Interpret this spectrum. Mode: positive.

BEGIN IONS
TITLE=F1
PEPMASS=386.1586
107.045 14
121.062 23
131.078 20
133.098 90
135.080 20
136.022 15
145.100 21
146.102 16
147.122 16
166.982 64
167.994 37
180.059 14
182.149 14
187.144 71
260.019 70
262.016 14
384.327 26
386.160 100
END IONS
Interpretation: Not annotated. Elutes at 458 s.

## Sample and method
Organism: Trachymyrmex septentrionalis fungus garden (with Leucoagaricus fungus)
Mass spectrometer: maXis
This injection: material: fungus garden; latitude and longitude as deposited: 34.39 N, 79.00 W; health: healthy; setting: North Carolina (colony collection site); extract: dichloromethane-methanol 2:1; method: UPLC C18 reversed phase, maXis Q-TOF, ESI positive
Title: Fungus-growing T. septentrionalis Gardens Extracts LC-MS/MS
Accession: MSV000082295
